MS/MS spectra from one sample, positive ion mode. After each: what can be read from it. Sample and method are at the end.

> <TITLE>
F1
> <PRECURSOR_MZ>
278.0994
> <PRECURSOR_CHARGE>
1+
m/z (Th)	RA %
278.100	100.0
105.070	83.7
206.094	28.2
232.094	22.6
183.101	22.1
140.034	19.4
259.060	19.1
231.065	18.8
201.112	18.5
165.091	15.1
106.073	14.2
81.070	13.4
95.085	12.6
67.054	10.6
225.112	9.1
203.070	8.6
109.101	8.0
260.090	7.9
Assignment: Best ion formula, uncertain: C12H17NNaO5+. (p = 0.57). RT = 2.5 min.
Peak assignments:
  67.054 C5H7+
  81.070 C6H9+
  95.085 C7H11+
  105.070 C8H9+
  109.101 C8H13+
  140.034 C6H6NO3+
  165.091 C10H13O2+
  183.101 C10H15O3+ (C2H2NNaO2 lost)
  201.112 C10H17O4+ (C2NNaO lost)
  203.070 C12H11O3+ (H6NNaO2 lost)
  206.094 C12H14O3+•
  225.112 C12H17O4+ (NNaO lost)
  232.094 C11H15NNaO3+ (CH2O2 lost)
  278.100 C12H17NNaO5+ precursor

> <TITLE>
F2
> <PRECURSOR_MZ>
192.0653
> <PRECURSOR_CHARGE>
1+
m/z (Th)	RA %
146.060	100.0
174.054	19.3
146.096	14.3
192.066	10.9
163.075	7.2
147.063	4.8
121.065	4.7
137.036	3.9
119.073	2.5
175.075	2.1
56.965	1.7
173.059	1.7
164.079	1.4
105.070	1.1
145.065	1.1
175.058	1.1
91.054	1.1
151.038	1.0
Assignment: Likely (2-oxo-2,3-dihydro-1H-indol-3-yl)acetic acid, O=C(O)CC1C(O)=Nc2ccccc21 (C10H9NO3, [M+H]+). Likely class: Indoles and derivatives. (p = 0.75). RT = 2.5 min.
Possible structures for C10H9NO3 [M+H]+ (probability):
  (2-oxo-2,3-dihydro-1H-indol-3-yl)acetic acid, O=C(O)CC1C(O)=Nc2ccccc21 0.75
  4-hydroxy-1,2-dihydroquinoline-2-carboxylic acid, O=C(O)C1C=C(O)c2ccccc2N1 0.03
  none of these 0.22
Peak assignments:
  121.065 C8H9O+ (C2HNO2 lost)
  146.060 C9H8NO+ (CH2O2 lost)
  174.054 C10H8NO2+ (H2O lost)
  192.066 C10H10NO3+ precursor

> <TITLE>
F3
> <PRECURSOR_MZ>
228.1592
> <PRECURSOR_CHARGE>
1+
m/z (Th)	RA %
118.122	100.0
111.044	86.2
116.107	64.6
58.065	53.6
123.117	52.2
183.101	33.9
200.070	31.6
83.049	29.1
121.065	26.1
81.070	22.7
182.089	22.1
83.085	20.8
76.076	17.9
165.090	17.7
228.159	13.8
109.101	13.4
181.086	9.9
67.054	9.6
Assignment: C12H22NO3+; most likely C12H21NO3 as [M+H]+. No structure assigned. (p = 0.90). RT = 2.5 min.
Peak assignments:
  58.065 C3H8N+
  67.054 C5H7+
  76.076 C3H10NO+
  81.070 C6H9+
  83.049 C5H7O+
  83.085 C6H11+
  109.101 C8H13+
  111.044 C6H7O2+
  116.107 C6H14NO+
  118.122 C6H16NO+
  121.065 C8H9O+
  123.117 C9H15+
  165.090 C10H13O2+ (C2H9NO lost)
  183.101 C10H15O3+ (C2H7N lost)
  228.159 C12H22NO3+ precursor

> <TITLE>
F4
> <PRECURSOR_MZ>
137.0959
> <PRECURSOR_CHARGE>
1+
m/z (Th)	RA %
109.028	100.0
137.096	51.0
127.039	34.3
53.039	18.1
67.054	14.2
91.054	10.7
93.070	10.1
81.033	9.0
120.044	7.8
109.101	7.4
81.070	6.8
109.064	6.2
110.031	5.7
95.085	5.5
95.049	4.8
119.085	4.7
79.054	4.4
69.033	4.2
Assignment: The ion is C9H13O+. RT = 2.5 min

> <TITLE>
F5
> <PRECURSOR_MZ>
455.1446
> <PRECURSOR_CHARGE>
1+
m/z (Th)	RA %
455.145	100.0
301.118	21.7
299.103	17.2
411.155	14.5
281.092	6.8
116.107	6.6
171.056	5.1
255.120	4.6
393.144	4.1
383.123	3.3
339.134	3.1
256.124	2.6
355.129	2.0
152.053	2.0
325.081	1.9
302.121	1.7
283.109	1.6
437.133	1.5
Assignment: C18H28N2NaO8S+; most likely C18H28N2O8S as [M+Na]+. No structure assigned. (p = 0.81). RT = 2.6 min.
Peak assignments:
  116.107 C6H14NO+
  152.053 C8H10NS+
  256.124 C12H20N2O2S+•
  283.109 C11H20N2NaO3S+
  325.081 C12H18N2NaO5S+
  339.134 C14H24N2NaO4S+
  355.129 C14H24N2NaO5S+
  383.123 C15H24N2NaO6S+ (C3H4O2 lost)
  393.144 C17H26N2NaO5S+ (CH2O3 lost)
  411.155 C17H28N2NaO6S+ (CO2 lost)
  455.145 C18H28N2NaO8S+ precursor

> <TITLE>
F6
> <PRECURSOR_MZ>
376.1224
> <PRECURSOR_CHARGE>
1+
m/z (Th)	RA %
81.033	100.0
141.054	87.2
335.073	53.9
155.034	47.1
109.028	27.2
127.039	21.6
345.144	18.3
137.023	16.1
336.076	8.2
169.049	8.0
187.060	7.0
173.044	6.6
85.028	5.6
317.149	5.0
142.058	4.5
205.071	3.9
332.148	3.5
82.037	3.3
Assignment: C15H22NO10+; most likely C15H18O10 as [M+NH4]+. No structure assigned. (p = 0.73). RT = 2.6 min.
Peak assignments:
  81.033 C5H5O+
  85.028 C4H5O2+
  109.028 C6H5O2+
  127.039 C6H7O3+
  137.023 C7H5O3+
  141.054 C7H9O3+
  155.034 C7H7O4+
  169.049 C8H9O4+
  173.044 C7H9O5+
  187.060 C8H11O5+

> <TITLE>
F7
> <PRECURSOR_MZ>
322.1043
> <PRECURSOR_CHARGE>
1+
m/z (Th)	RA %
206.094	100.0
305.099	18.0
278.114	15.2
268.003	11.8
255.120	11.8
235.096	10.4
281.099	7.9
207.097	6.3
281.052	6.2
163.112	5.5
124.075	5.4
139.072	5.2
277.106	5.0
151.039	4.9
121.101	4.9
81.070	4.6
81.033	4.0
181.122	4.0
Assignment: Best ion formula, uncertain: C17H17NNaO4+. (p = 0.57). RT = 2.6 min.
Peak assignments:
  81.070 C6H9+
  124.075 C7H10NO+
  151.039 C8H7O3+
  163.112 C11H15O+
  206.094 C13H13NNa+
  235.096 C13H15O4+ (C4H2NNa lost)
  278.114 C16H17NNaO2+ (CO2 lost)

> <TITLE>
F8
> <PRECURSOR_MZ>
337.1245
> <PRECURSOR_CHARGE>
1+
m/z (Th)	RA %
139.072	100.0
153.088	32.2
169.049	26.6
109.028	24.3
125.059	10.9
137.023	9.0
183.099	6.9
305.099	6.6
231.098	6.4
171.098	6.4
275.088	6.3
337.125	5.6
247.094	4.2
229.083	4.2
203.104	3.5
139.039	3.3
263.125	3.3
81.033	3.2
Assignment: Tentative formulas, best first: C15H22NaO7+ 0.10. By mass alone: 169.049 C8H9O4+, 125.059 C7H9O2+, 109.028 C6H5O2+. RT = 2.6 min

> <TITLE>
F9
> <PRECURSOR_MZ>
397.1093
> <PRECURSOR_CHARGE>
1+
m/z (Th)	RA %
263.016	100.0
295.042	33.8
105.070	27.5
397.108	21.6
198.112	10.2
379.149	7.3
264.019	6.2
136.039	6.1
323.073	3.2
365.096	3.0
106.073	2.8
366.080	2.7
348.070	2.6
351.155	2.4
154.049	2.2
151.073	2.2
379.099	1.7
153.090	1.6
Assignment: Best ion formula, uncertain: C16H22NaO10+. (p = 0.51). RT = 2.6 min.
Peak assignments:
  105.070 C8H9+
  263.016 C10H8NaO7+
  295.042 C11H12NaO8+
  397.108 C16H22NaO10+ precursor

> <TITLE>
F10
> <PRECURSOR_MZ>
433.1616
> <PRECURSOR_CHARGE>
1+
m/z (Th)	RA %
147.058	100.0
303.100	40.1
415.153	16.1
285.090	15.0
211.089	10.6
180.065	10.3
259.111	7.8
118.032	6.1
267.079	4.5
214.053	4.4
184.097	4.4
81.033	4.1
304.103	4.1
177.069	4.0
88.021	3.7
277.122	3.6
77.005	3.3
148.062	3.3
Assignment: Best ion formula, uncertain: C18H29N2O8S+. Another ion of the same compound would help confirm this. (p = 0.66). RT = 2.6 min.
Peak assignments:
  81.033 C5H5O+
  118.032 C4H8NOS+
  147.058 C5H11N2OS+
  180.065 C9H10NO3+
  184.097 C9H14NO3+
  211.089 C10H15N2OS+
  214.053 C9H12NO3S+
  259.111 C11H19N2O3S+
  267.079 C12H15N2O3S+
  285.090 C12H17N2O4S+
  303.100 C12H19N2O5S+
  415.153 C18H27N2O7S+ (H2O lost)

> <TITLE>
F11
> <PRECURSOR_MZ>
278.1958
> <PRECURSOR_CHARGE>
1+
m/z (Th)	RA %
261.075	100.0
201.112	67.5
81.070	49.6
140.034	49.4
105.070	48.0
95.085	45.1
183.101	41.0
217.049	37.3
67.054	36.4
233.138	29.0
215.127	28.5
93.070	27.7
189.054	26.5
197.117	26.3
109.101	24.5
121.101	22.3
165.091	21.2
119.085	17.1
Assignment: Best ion formula, uncertain: C13H28NO5+. Another ion of the same compound would help confirm this. (p = 0.86). RT = 2.6 min.
Peak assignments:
  67.054 C5H7+
  81.070 C6H9+
  93.070 C7H9+
  95.085 C7H11+
  105.070 C8H9+
  109.101 C8H13+
  119.085 C9H11+
  165.091 C10H13O2+
  183.101 C10H15O3+ (C3H13NO2 lost)
  197.117 C11H17O3+ (C2H11NO2 lost)
  201.112 C10H17O4+ (C3H11NO lost)
  215.127 C11H19O4+ (C2H9NO lost)
  233.138 C11H21O5+ (C2H7N lost)

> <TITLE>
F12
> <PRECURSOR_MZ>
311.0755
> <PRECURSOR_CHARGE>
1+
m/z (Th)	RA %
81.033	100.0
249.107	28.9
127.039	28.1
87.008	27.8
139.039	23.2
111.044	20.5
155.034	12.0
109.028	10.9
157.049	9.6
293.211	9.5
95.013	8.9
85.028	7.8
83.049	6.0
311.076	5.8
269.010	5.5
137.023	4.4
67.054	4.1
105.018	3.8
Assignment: C14H15O8+; most likely C14H14O8 as [M+H]+. No structure assigned. (p = 0.78). RT = 2.7 min.
Peak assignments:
  67.054 C5H7+
  81.033 C5H5O+
  83.049 C5H7O+
  85.028 C4H5O2+
  87.008 C3H3O3+
  95.013 C5H3O2+
  109.028 C6H5O2+
  111.044 C6H7O2+
  127.039 C6H7O3+
  137.023 C7H5O3+
  139.039 C7H7O3+
  155.034 C7H7O4+
  157.049 C7H9O4+
  311.076 C14H15O8+ precursor

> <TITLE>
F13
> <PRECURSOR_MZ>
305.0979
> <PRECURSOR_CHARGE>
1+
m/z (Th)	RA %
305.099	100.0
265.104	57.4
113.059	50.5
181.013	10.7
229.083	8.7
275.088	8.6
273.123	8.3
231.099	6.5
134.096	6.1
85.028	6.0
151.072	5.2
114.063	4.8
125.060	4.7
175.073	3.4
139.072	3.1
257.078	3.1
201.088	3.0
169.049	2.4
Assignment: Best ion formula, uncertain: C14H18NaO6+. A better scan would help confirm this. (p = 0.63). RT = 2.7 min.
Peak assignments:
  85.028 C4H5O2+
  113.059 C6H9O2+
  125.060 C7H9O2+
  139.072 C6H12NaO2+
  151.072 C7H12NaO2+
  169.049 C8H9O4+
  175.073 C9H12NaO2+
  181.013 C8H5O5+
  201.088 C11H14NaO2+
  229.083 C12H14NaO3+ (C2H4O3 lost)
  231.099 C12H16NaO3+ (C2H2O3 lost)
  257.078 C13H14NaO4+ (CH4O2 lost)
  275.088 C13H16NaO5+ (CH2O lost)
  305.099 C14H18NaO6+ precursor

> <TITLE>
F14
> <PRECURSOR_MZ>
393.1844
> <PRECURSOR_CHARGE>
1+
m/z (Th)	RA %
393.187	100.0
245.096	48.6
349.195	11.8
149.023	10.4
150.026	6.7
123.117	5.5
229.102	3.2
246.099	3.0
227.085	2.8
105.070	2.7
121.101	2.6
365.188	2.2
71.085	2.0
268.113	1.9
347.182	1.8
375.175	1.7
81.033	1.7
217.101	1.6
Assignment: Tentative formulas, best first: C25H26FO3+ 0.18; C20H29N2O4S+ 0.11. Mass differences fit CO2 to 349.195. By mass alone: 123.117 C9H15+, 105.070 C8H9+. RT = 2.7 min

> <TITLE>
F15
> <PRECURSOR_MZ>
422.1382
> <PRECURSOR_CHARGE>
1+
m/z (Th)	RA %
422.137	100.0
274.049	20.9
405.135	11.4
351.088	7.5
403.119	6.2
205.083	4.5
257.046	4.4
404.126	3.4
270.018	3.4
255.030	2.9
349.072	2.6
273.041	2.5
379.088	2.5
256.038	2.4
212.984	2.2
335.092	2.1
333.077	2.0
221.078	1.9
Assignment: Probably not a sample metabolite as such: iron adduct ion, FeC17H33NO5Cl+. (p = 0.76). RT = 2.7 min

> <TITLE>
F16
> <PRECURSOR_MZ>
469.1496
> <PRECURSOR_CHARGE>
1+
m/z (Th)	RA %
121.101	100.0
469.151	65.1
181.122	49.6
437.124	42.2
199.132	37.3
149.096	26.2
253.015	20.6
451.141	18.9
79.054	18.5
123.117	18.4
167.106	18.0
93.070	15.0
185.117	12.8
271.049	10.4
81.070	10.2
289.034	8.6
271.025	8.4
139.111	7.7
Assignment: Tentative formulas, best first: C26H21N4O5+ 0.49. Mass differences fit CH4O to 437.124. By mass alone: 167.106 C10H15O2+, 149.096 C10H13O+, 139.111 C9H15O+, 123.117 C9H15+, 93.070 C7H9+, 81.070 C6H9+, 79.054 C6H7+. RT = 2.8 min

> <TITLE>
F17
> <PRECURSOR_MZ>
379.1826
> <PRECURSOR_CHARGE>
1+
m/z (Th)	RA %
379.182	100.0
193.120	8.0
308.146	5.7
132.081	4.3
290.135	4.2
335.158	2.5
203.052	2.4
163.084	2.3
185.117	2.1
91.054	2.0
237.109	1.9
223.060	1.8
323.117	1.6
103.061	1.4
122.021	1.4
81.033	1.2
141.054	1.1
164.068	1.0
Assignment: Best ion formula, uncertain: C17H28N2NaO6+. (p = 0.59). RT = 2.8 min.
Peak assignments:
  81.033 C5H5O+
  91.054 C7H7+
  122.021 C4H5NNaO2+
  132.081 C9H10N+
  141.054 C7H9O3+
  163.084 C7H12N2NaO+
  164.068 C7H11NNaO2+
  185.117 C10H17O3+
  193.120 C10H18NaO2+
  203.052 C6H12NaO6+
  223.060 C11H11O5+
  237.109 C11H18NaO4+
  290.135 C14H21NNaO4+ (C3H7NO2 lost)
  308.146 C14H23NNaO5+ (C3H5NO lost)
  335.158 C15H24N2NaO5+ (C2H4O lost)
  379.182 C17H28N2NaO6+ precursor

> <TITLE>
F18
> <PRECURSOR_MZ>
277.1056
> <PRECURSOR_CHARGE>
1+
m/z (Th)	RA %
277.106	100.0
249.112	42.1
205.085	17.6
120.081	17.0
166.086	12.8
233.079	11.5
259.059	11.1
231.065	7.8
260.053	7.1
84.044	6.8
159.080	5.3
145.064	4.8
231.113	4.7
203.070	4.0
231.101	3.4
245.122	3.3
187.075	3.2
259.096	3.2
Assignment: Mass differences fit CO to 249.112, C2H6O to 231.065, C5H8O4 to 145.064. By mass alone: 120.081 C8H10N+, 84.044 C4H6NO+. Commonly read as 120.081 (phenylalanine immonium), 84.044 (glutamate or glutamine fragment), though other structures fit. RT = 2.8 min

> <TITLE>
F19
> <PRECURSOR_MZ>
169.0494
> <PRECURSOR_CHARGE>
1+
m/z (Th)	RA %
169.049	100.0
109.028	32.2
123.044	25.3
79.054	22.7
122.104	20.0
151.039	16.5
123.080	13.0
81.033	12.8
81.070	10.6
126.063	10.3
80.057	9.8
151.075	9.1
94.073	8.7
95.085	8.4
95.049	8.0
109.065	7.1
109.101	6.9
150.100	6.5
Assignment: C8H9O4+; most likely C8H8O4 as [M+H]+. No structure assigned. (p = 0.78). RT = 2.8 min.
Possible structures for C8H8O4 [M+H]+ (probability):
  Norcantharidin, O=C1OC(=O)C2C3CCC(O3)C12 0.09
  5,7,9-trioxatricyclo[6.3.0.02,6]undec-10-en-4-one, O=C1CC2C(O1)OC1OC=CC12 0.04
  none of these 0.87
Peak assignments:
  79.054 C6H7+ (C2H2O4 lost)
  81.033 C5H5O+ (C3H4O3 lost)
  81.070 C6H9+ (C2O4 lost)
  95.049 C6H7O+ (C2H2O3 lost)
  109.028 C6H5O2+ (C2H4O2 lost)
  123.044 C7H7O2+ (CH2O2 lost)
  151.039 C8H7O3+ (H2O lost)
  169.049 C8H9O4+ precursor

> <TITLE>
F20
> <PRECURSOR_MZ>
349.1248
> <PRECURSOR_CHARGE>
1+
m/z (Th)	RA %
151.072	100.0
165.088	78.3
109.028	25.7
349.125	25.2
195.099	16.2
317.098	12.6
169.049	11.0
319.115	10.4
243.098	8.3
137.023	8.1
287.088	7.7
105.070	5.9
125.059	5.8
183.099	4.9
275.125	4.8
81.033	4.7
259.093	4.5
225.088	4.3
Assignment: C16H22NaO7+; most likely C16H22O7 as [M+Na]+. No structure assigned. A better scan would help confirm this. (p = 0.91). RT = 2.8 min.
Peak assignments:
  81.033 C5H5O+
  105.070 C8H9+
  109.028 C6H5O2+
  125.059 C7H9O2+
  137.023 C7H5O3+
  151.072 C7H12NaO2+
  165.088 C8H14NaO2+
  169.049 C8H9O4+
  183.099 C8H16NaO3+
  195.099 C9H16NaO3+
  225.088 C13H14NaO2+
  243.098 C13H16NaO3+
  259.093 C13H16NaO4+ (C3H6O3 lost)
  275.125 C14H20NaO4+ (C2H2O3 lost)
  287.088 C14H16NaO5+ (C2H6O2 lost)
  317.098 C15H18NaO6+ (CH4O lost)
  319.115 C15H20NaO6+ (CH2O lost)
  349.125 C16H22NaO7+ precursor

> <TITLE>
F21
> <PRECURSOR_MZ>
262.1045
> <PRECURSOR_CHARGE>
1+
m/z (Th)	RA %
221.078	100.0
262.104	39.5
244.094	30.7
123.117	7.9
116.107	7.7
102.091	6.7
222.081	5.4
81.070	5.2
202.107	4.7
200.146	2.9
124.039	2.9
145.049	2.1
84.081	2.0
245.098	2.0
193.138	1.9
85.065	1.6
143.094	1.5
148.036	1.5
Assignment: C12H17NNaO4+; most likely C12H17NO4 as [M+Na]+. No structure assigned. Another ion of the same compound would help confirm this. (p = 0.90). RT = 2.9 min.
Peak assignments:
  81.070 C6H9+
  102.091 C5H12NO+
  116.107 C6H14NO+
  123.117 C9H15+
  202.107 C9H16NO4+ (C3HNa lost)
  221.078 C10H14NaO4+ (C2H3N lost)
  244.094 C12H15NNaO3+ (H2O lost)
  262.104 C12H17NNaO4+ precursor

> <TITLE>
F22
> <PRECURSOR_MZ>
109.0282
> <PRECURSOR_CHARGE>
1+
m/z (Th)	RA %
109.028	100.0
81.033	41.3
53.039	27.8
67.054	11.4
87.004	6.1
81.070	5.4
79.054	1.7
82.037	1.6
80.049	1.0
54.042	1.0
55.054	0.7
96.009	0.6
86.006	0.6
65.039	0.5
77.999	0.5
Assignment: Tentatively 5-Hydroxymethyl-2-furancarboxaldehyde, O=Cc1ccc(CO)o1 or a related isomer (C6H6O3, [M+H-H2O]+). (p = 0.55). RT = 2.9 min.
Possible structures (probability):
  5-Hydroxymethyl-2-furancarboxaldehyde, O=Cc1ccc(CO)o1 as [M+H-H2O]+ 0.27
  1,4-benzoquinone, O=C1C=CC(=O)C=C1 as [M+H]+ 0.04
  none of these 0.69
Peak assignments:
  53.039 C4H5+ (C2O2 lost)
  81.033 C5H5O+ (CO lost)
  109.028 C6H5O2+ precursor

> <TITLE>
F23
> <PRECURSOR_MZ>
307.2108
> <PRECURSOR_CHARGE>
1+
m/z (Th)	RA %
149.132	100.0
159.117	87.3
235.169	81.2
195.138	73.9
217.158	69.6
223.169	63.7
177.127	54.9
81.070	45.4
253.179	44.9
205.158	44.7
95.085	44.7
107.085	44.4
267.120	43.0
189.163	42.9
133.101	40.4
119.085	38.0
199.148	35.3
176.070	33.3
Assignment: C15H31O6+; most likely C15H30O6 as [M+H]+. No structure assigned. (p = 0.85). RT = 2.9 min.
Peak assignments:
  81.070 C6H9+
  95.085 C7H11+
  107.085 C8H11+
  119.085 C9H11+
  133.101 C10H13+
  149.132 C11H17+
  159.117 C12H15+
  177.127 C12H17O+
  189.163 C14H21+
  195.138 C12H19O2+
  205.158 C14H21O+
  217.158 C15H21O+ (H10O5 lost)
  223.169 C14H23O2+ (CH8O4 lost)
  235.169 C15H23O2+ (H8O4 lost)
  253.179 C15H25O3+ (3 H2O lost)

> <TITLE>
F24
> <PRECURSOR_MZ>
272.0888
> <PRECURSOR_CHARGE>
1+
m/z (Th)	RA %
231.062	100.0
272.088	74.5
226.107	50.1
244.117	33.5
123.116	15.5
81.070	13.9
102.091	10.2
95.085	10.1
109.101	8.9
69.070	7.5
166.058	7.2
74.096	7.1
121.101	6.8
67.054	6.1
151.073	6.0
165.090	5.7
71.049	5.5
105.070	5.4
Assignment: Best ion formula, uncertain: C13H15NNaO4+. Another ion of the same compound would help confirm this. (p = 0.67). RT = 2.9 min.
Peak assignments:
  67.054 C5H7+
  69.070 C5H9+
  71.049 C4H7O+
  81.070 C6H9+
  95.085 C7H11+
  102.091 C5H12NO+
  105.070 C8H9+
  109.101 C8H13+
  151.073 C7H12NaO2+
  165.090 C10H13O2+
  231.062 C11H12NaO4+ (C2H3N lost)
  272.088 C13H15NNaO4+ precursor

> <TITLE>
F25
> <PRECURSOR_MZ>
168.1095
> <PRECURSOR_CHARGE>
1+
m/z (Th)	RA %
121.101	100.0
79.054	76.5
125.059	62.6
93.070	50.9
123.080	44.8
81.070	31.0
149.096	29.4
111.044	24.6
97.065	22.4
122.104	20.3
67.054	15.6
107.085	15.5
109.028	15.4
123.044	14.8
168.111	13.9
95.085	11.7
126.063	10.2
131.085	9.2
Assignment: The ion is C10H15O2+. The selected precursor is its M+1 isotope peak. (p = 0.98). RT = 2.9 min

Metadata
Sample origin: Alternaria
MS platform: Q Exactive
Study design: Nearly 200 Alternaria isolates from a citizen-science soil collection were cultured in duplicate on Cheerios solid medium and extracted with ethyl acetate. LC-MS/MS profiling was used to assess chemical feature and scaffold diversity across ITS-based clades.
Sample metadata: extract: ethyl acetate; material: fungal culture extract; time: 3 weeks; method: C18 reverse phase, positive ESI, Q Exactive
Project: Chemical and Genetic Fungal Diversity
